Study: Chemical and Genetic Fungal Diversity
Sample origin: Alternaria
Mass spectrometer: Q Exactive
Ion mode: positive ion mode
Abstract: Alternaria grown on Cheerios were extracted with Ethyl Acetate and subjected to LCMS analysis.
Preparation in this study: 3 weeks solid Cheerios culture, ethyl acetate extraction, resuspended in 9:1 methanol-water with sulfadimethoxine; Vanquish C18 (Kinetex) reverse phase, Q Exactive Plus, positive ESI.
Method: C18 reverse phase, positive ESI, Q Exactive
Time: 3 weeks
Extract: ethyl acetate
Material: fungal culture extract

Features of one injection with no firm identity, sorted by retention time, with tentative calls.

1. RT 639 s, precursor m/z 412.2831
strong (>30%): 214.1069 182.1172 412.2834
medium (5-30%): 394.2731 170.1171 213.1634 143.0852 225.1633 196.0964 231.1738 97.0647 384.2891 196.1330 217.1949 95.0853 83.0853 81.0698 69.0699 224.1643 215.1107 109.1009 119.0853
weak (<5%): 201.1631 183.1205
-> Composition C26H38NO3+; not identified further.
Peaks:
  412.2834 C26H38NO3+ precursor
  394.2731 C26H36NO2+ (loss of H2O)
  384.2891 C25H38NO2+ (loss of CO)
  231.1738 C16H23O+
  225.1633 C17H21+
  224.1643 C13H22NO2+
  217.1949 C16H25+
  213.1634 C16H21+
  201.1631 C15H21+
  196.1330 C11H18NO2+
  196.0964 C10H14NO3+
  182.1172 C10H16NO2+
  170.1171 C9H16NO2+
  143.0852 C11H11+
  119.0853 C9H11+
  109.1009 C8H13+
  97.0647 C6H9O+
  95.0853 C7H11+
  83.0853 C6H11+
  81.0698 C6H9+
  69.0699 C5H9+

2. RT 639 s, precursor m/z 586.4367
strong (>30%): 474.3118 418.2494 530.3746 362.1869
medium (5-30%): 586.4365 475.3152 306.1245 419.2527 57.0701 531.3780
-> C36H61NO3P+; most likely C36H60NO3P as [M+H]+. No structure assigned. Likely class: Benzene and substituted derivatives.
Chance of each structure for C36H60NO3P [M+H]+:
  CCCCN(CCCC)P(=O)(Oc1ccc(C(C)(C)C)cc1C(C)(C)C)Oc1ccc(C(C)(C)C)cc1C(C)(C)C (in silico), p=11%
  CC(C)(C)c1cc(C(C)(C)C)c(OP(N)(=O)Oc2c(C(C)(C)C)cc(C(C)(C)C)cc2C(C)(C)C)c(C(C)(C)C)c1 (in silico), p=3%
  none of these, p=86%
Peaks:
  586.4365 C36H61NO3P+ precursor
  530.3746 C32H53NO3P+ (loss of C4H8)
  474.3118 C28H45NO3P+
  418.2494 C24H37NO3P+
  362.1869 C20H29NO3P+
  306.1245 C16H21NO3P+
  57.0701 C4H9+

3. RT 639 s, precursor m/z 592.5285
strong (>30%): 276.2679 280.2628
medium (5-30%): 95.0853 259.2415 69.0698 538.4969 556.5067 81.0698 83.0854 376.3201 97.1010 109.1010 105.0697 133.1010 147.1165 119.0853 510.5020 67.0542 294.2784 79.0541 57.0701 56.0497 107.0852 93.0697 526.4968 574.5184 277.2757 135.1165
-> Tentative composition C37H70NO4+.
Peaks:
  574.5184 C37H68NO3+ (loss of H2O)
  556.5067 C37H66NO2+ (loss of 2 H2O)
  538.4969 C37H64NO+ (loss of 3 H2O)
  526.4968 C36H64NO+ (loss of CH6O3)
  510.5020 C36H64N+ (loss of CH6O4)
  376.3201 C24H42NO2+
  294.2784 C19H36NO+
  280.2628 C18H34NO+
  276.2679 C19H34N+
  259.2415 C19H31+
  147.1165 C11H15+
  135.1165 C10H15+
  133.1010 C10H13+
  119.0853 C9H11+
  109.1010 C8H13+
  107.0852 C8H11+
  105.0697 C8H9+
  97.1010 C7H13+
  95.0853 C7H11+
  93.0697 C7H9+
  83.0854 C6H11+
  81.0698 C6H9+
  79.0541 C6H7+
  69.0698 C5H9+
  67.0542 C5H7+
  57.0701 C4H9+
  56.0497 C3H6N+

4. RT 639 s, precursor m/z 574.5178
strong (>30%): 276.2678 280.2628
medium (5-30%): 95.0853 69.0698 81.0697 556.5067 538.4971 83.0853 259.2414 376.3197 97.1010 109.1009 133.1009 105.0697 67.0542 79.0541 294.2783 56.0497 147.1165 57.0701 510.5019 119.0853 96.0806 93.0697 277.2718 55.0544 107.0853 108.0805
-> Likely the lipid Cer 37:4;O2 (C37H67NO3, [M+H]+).
Peaks:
  556.5067 C37H66NO2+ (loss of H2O)
  538.4971 C37H64NO+ (loss of 2 H2O)
  510.5019 C36H64N+ (loss of CH2O2 + H2O)
  376.3197 C24H42NO2+
  294.2783 C19H36NO+
  280.2628 C18H34NO+
  276.2678 C19H34N+
  259.2414 C19H31+
  147.1165 C11H15+
  133.1009 C10H13+
  119.0853 C9H11+
  109.1009 C8H13+
  108.0805 C7H10N+
  107.0853 C8H11+
  105.0697 C8H9+
  97.1010 C7H13+
  96.0806 C6H10N+
  95.0853 C7H11+
  93.0697 C7H9+
  83.0853 C6H11+
  81.0697 C6H9+
  79.0541 C6H7+
  69.0698 C5H9+
  67.0542 C5H7+
  57.0701 C4H9+
  56.0497 C3H6N+
  55.0544 C4H7+

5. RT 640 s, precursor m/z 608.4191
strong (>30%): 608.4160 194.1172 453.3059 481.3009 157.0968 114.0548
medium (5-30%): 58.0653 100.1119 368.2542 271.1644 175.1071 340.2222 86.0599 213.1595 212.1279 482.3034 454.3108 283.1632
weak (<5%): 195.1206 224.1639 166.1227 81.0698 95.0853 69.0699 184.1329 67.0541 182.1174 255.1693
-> Tentative composition C36H60NNaO3P+. Another ion of the same compound would help confirm this.

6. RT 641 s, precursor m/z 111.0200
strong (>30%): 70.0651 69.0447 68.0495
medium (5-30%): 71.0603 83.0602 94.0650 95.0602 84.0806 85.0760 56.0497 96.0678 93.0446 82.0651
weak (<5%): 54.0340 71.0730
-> No confident match or formula.

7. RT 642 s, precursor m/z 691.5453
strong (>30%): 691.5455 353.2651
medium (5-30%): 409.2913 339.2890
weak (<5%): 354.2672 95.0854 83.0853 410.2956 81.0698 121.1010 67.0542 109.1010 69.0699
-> Tentative composition C40H76NaO7+. Another ion of the same compound would help confirm this.
Peaks:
  691.5455 C40H76NaO7+ precursor
  409.2913 C22H42NaO5+
  353.2651 C19H38NaO4+
  339.2890 C21H39O3+
  109.1010 C8H13+
  95.0854 C7H11+
  83.0853 C6H11+
  81.0698 C6H9+
  69.0699 C5H9+
  67.0542 C5H7+

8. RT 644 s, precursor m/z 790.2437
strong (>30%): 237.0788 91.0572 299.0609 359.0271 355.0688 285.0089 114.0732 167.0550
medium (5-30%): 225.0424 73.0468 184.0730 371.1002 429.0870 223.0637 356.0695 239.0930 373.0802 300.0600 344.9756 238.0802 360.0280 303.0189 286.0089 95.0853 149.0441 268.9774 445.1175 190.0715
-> Likely siloxane background ion.

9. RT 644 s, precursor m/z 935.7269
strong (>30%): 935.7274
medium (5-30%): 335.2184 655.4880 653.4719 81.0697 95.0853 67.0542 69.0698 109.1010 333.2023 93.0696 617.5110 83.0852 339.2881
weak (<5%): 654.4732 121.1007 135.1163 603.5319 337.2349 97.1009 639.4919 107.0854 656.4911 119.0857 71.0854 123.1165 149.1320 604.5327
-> Tentative composition C57H100NaO8+.
Peaks:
  935.7274 C57H100NaO8+ precursor
  655.4880 C39H68NaO6+
  653.4719 C39H66NaO6+
  339.2881 C21H39O3+
  337.2349 C18H34NaO4+
  335.2184 C18H32NaO4+
  333.2023 C18H30NaO4+
  149.1320 C11H17+
  135.1163 C10H15+
  123.1165 C9H15+
  119.0857 C9H11+
  109.1010 C8H13+
  107.0854 C8H11+
  97.1009 C7H13+
  95.0853 C7H11+
  93.0696 C7H9+
  83.0852 C6H11+
  81.0697 C6H9+
  71.0854 C5H11+
  69.0698 C5H9+
  67.0542 C5H7+

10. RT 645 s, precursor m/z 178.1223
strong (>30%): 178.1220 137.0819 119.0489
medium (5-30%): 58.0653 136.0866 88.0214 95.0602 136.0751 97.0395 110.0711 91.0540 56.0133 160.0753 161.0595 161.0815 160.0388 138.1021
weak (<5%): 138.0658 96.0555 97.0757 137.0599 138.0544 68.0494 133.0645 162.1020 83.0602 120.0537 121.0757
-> Composition C11H16NO+; not identified further.

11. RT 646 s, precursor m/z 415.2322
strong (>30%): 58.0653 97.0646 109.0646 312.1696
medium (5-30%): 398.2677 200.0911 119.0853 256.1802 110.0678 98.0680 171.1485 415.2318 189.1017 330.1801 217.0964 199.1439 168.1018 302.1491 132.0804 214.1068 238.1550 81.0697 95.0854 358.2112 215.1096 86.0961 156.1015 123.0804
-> Tentatively Tentoxin, CC(C)CC1NC(=O)C(C)N(C)C(=O)CNC(=O)C(=Cc2ccccc2)N(C)C1=O or a related isomer (C22H30N4O4, [M+H]+).
Chance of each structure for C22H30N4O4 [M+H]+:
  Tentoxin, CC(C)CC1NC(=O)C(C)N(C)C(=O)CNC(=O)C(=Cc2ccccc2)N(C)C1=O, p=68%
  CC(C)CC1NC(=O)C(=Cc2ccccc2)N(C)C(=O)CNC(=O)C(C)N(C)C1=O, p=3%
  none of these, p=29%
Peaks:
  415.2318 C22H31N4O4+ precursor
  358.2112 C20H28N3O3+ (loss of C2H3NO)
  330.1801 C18H24N3O3+ (loss of C4H7NO)
  312.1696 C18H22N3O2+
  302.1491 C16H20N3O3+
  256.1802 C16H22N3+
  238.1550 C12H20N3O2+
  217.0964 C12H13N2O2+
  214.1068 C10H16NO4+
  200.0911 C9H14NO4+
  199.1439 C10H19N2O2+
  189.1017 C11H13N2O+
  171.1485 C9H19N2O+
  168.1018 C9H14NO2+
  156.1015 C8H14NO2+
  132.0804 C9H10N+
  123.0804 C8H11O+
  119.0853 C9H11+
  109.0646 C7H9O+
  97.0646 C6H9O+
  95.0854 C7H11+
  86.0961 C5H12N+
  81.0697 C6H9+
  58.0653 C3H8N+

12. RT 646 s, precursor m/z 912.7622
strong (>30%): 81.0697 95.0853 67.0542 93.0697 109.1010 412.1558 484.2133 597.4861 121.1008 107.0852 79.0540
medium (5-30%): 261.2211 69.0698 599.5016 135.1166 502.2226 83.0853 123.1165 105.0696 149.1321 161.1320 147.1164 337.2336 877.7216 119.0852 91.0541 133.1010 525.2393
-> Tentative composition C57H102NO7+.
Peaks:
  599.5016 C39H67O4+
  597.4861 C39H65O4+
  261.2211 C18H29O+
  161.1320 C12H17+
  149.1321 C11H17+
  147.1164 C11H15+
  135.1166 C10H15+
  133.1010 C10H13+
  123.1165 C9H15+
  119.0852 C9H11+
  109.1010 C8H13+
  107.0852 C8H11+
  105.0696 C8H9+
  95.0853 C7H11+
  93.0697 C7H9+
  91.0541 C7H7+
  83.0853 C6H11+
  81.0697 C6H9+
  79.0540 C6H7+
  69.0698 C5H9+
  67.0542 C5H7+

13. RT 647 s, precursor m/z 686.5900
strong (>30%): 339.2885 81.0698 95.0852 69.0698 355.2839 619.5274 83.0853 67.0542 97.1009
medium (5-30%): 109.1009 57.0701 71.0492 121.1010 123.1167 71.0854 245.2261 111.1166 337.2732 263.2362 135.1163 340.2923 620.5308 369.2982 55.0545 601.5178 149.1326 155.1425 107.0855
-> Tentatively CCCCCCCCC=CCCCCCCCC(=O)OC(COCC(O)CO)COC(=O)CCCCCCCCCCCCCCC or a related isomer (C40H76O7, [M+NH4]+).
Peaks:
  619.5274 C39H71O5+ (loss of CH9NO2)
  601.5178 C39H69O4+ (loss of CH11NO3)
  369.2982 C22H41O4+
  355.2839 C21H39O4+
  339.2885 C21H39O3+
  337.2732 C21H37O3+
  263.2362 C18H31O+
  245.2261 C18H29+
  155.1425 C10H19O+
  149.1326 C11H17+
  135.1163 C10H15+
  123.1167 C9H15+
  111.1166 C8H15+
  109.1009 C8H13+
  107.0855 C8H11+
  97.1009 C7H13+
  95.0852 C7H11+
  83.0853 C6H11+
  81.0698 C6H9+
  71.0854 C5H11+
  71.0492 C4H7O+
  69.0698 C5H9+
  67.0542 C5H7+
  57.0701 C4H9+
  55.0545 C4H7+

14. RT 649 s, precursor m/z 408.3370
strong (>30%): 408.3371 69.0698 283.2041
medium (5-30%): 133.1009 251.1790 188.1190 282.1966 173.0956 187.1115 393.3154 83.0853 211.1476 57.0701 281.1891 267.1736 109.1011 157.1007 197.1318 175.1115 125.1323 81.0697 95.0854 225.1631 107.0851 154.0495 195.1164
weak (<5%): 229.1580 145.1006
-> Fragments with one fitting formula: 157.1007 C12H13+, 154.0495 C7H8NO3+, 145.1006 C11H13+, 133.1009 C10H13+, 125.1323 C9H17+, 109.1011 C8H13+, 107.0851 C8H11+, 95.0854 C7H11+, 83.0853 C6H11+, 81.0697 C6H9+, 69.0698 C5H9+, 57.0701 C4H9+.

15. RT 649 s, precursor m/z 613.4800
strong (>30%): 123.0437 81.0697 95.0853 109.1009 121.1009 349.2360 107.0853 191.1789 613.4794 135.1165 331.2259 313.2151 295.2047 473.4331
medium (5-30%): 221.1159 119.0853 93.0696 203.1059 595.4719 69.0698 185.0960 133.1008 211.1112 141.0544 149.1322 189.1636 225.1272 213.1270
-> Tentative composition C37H66NaO5+. Another ion of the same compound would help confirm this.
Peaks:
  613.4794 C37H66NaO5+ precursor
  349.2360 C21H33O4+
  331.2259 C21H31O3+
  313.2151 C21H29O2+
  295.2047 C21H27O+
  225.1272 C16H17O+
  221.1159 C13H17O3+
  213.1270 C15H17O+
  211.1112 C15H15O+
  203.1059 C13H15O2+
  191.1789 C14H23+
  189.1636 C14H21+
  185.0960 C13H13O+
  149.1322 C11H17+
  141.0544 C7H9O3+
  135.1165 C10H15+
  133.1008 C10H13+
  123.0437 C7H7O2+
  119.0853 C9H11+
  109.1009 C8H13+
  107.0853 C8H11+
  95.0853 C7H11+
  93.0696 C7H9+
  81.0697 C6H9+
  69.0698 C5H9+

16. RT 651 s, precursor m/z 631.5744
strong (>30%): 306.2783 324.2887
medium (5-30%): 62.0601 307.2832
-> Fragments with one fitting formula: 62.0601 C2H8NO+. Formula candidates: C40H75N2O3+ (84% of fragment height).

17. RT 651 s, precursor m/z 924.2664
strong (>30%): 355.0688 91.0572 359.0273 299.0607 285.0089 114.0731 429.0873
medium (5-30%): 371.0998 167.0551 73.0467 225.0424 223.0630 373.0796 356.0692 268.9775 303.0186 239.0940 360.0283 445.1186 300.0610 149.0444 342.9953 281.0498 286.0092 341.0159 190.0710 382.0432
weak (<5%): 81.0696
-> Likely siloxane background ion.

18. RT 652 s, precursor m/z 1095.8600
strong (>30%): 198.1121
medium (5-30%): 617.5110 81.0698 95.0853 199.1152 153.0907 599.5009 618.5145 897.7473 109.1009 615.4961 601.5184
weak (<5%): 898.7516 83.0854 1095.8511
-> Fragments with one fitting formula: 153.0907 C9H13O2+, 109.1009 C8H13+, 95.0853 C7H11+, 81.0698 C6H9+.

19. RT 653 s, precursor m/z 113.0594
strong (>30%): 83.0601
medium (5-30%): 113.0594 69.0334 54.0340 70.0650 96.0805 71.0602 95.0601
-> Fragments with one fitting formula: 83.0601 C4H7N2+, 71.0602 C3H7N2+, 69.0334 C4H5O+, 54.0340 C3H4N+.
